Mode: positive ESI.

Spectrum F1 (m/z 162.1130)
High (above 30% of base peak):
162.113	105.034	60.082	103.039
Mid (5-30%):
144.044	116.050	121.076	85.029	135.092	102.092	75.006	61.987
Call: Ion formula probably C7H16NO3+. Retention time: 12.0 min.

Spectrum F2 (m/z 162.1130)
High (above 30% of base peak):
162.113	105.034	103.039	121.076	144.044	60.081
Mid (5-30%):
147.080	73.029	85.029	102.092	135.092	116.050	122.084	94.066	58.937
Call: Ion formula probably C7H16NO3+. Retention time: 12.0 min.

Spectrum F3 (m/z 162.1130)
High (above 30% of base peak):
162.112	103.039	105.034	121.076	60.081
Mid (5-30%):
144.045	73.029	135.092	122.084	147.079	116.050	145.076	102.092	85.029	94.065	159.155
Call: Ion formula probably C7H16NO3+. Retention time: 12.1 min.

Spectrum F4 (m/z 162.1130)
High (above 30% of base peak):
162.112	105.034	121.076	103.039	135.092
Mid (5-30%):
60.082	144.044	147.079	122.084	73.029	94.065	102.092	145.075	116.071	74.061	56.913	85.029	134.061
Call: Ion formula probably C7H16NO3+. Retention time: 12.1 min.

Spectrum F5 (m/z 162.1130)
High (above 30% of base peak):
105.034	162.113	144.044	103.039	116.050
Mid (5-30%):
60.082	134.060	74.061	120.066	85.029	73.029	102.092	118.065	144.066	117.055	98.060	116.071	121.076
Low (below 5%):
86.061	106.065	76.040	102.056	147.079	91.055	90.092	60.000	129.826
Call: Ion formula probably C7H16NO3+. Retention time: 12.1 min.

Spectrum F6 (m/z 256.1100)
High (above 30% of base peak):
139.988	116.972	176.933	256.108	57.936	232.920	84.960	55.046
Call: Likely inorganic or metal-containing ion. This scan alone may not settle the call. Retention time: 12.1 min.

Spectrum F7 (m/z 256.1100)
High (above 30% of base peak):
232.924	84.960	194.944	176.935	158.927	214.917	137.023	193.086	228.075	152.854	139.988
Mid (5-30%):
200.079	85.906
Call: Likely inorganic or metal-containing ion. This scan alone may not settle the call. Retention time: 12.2 min.

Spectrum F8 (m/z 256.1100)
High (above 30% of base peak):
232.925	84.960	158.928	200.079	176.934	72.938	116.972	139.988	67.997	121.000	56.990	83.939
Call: Likely inorganic or metal-containing ion. This scan alone may not settle the call. Retention time: 12.2 min.

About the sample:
Acquired on: Q Exactive Plus
Run type: blank
Study: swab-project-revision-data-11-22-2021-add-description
Tags: mass spectrometry, Phenylacetylglutamine
Repository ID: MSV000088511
